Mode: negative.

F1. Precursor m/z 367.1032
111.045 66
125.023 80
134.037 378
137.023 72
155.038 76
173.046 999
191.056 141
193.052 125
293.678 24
[M-H]- of C17H20O9, probably 3-O-Feruloylquinic acid, COc1cc(C=CC(=O)OC2CC(O)(C(=O)O)CC(O)C2O)ccc1O. Likely class: Organooxygen compounds. Estimated probability 0.76. Eluted at 219 s. CE 30.
Candidates for C17H20O9 [M-H]-, with the chance of each: 3-O-Feruloylquinic acid, COc1cc(C=CC(=O)OC2CC(O)(C(=O)O)CC(O)C2O)ccc1O, p=76%; 4-Feruloylquinic acid, COc1cc(C=CC(=O)OC2C(O)CC(O)(C(=O)O)CC2O)ccc1O, p=9%; other, p=15%
Peak assignments: 191.056 = C7H11O6- quinate; 173.046 = C7H9O5- (*C1CC(O)(C(=O)O)CC(O)C1O); 134.037 = C8H6O2-•; 111.045 = C6H7O2-

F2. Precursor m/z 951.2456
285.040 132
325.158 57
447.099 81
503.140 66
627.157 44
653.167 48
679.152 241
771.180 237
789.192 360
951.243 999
Ion formula probably C42H47O25-. Estimated probability 0.62. Eluted at 220 s. CE 30.
Peak assignments: 951.243 = C42H47O25- (precursor); 771.180 = C29H39O24-; 679.152 = C30H31O18-; 627.157 = C27H31O17-; 503.140 = C21H27O14-; 447.099 = C14H23O16-; 325.158 = C24H21O-; 285.040 = C15H9O6-

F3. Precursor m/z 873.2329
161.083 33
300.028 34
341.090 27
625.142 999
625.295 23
Ion formula probably C37H45O24-. Estimated probability 0.60. Eluted at 221 s. CE 30.
Peak assignments: 625.142 = C27H29O17-

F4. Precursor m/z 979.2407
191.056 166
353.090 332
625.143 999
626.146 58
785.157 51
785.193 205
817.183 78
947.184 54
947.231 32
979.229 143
Ion formula probably C43H47O26-. Another ion of the same compound would help confirm this. Estimated probability 0.68. Eluted at 222 s. CE 30.
Peak assignments: 979.229 = C43H47O26- (precursor); 817.183 = C37H37O21-; 785.193 = C37H37O19-; 785.157 = C36H33O20-; 625.143 = C20H33O22-; 191.056 = C7H11O6-

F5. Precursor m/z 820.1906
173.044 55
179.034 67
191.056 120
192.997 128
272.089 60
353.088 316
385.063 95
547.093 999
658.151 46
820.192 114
Ion formula probably C35H38N3O18S-. Estimated probability 0.61. Eluted at 222 s. CE 30.
Peak assignments: 820.192 = C35H38N3O18S- (precursor); 547.093 = C21H23O17-; 385.063 = C12H17O14-; 272.089 = C10H14N3O6-; 192.997 = C9H5O3S-; 191.056 = C7H11O6-; 179.034 = C9H7O4-

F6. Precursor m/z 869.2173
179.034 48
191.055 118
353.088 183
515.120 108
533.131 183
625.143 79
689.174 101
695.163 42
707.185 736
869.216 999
Ion C41H41O21-, likely [M-H]- of C41H42O21; structure open. Eluted at 222 s. CE 30.

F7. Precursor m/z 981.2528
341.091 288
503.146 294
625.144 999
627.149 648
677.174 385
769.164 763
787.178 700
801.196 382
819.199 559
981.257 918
Losses from the precursor: C6H10O5 to 819.199. Eluted at 223 s. CE 30.

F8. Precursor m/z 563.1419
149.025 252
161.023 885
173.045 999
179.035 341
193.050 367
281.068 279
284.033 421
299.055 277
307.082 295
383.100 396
Likely multiply charged ion. Another ion of the same compound would help confirm this. Estimated probability 0.90. Eluted at 224 s. CE 30.

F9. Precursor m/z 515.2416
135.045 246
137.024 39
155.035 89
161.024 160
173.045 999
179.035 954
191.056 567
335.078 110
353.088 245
Tentative formulas, best first: C27H35N2O8- 0.33. Low-mass fragments fit 173.045 C7H9O5-. The spectrum may be mixed. Eluted at 226 s. CE 30.

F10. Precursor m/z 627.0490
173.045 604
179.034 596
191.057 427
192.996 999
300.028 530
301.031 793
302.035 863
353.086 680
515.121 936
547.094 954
Ion C25H23O15S2-, likely [M-H]- of C25H24O15S2; structure open. Eluted at 226 s. CE 30.

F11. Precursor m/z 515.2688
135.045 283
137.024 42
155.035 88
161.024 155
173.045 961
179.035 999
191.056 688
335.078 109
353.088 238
Tentative formulas, best first: C26H43O8S- 0.41. Low-mass fragments fit 173.045 C7H9O5-, 155.035 C7H7O4-. The spectrum may be mixed. Eluted at 227 s. CE 30.

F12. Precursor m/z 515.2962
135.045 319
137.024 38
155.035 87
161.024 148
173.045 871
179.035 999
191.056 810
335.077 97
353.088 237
Low-mass fragments fit 173.045 C7H9O5-, 155.035 C7H7O4-. The spectrum may be mixed. Eluted at 227 s. CE 30.

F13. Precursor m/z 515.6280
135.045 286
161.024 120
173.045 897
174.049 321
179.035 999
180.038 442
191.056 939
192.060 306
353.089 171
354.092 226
Low-mass fragments fit 173.045 C7H9O5-. The spectrum may be mixed. Eluted at 228 s. CE 30.

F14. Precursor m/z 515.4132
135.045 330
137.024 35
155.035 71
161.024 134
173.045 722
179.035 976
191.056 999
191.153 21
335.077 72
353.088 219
Likely multiply charged ion. Another ion of the same compound would help confirm this. Estimated probability 0.90. The spectrum may be mixed. Eluted at 229 s. CE 30.

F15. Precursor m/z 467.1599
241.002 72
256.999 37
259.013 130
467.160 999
Ion formula probably C19H31O11S-. Estimated probability 0.86. Eluted at 230 s. CE 30.
Peak assignments: 467.160 = C19H31O11S- (precursor); 259.013 = C6H11O9S-; 241.002 = C6H9O8S-

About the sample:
Organism or sample type: Ipomoea batatas
Acquired on: Shimadzu LCMS-9030
Sample: material: leaves; strain: Bellevue; method: reversed-phase C18, negative mode, Shimadzu LCMS-9030 qTOF; extract: 80% methanol; sample source: leaves Biological Replication; number: 3
Title: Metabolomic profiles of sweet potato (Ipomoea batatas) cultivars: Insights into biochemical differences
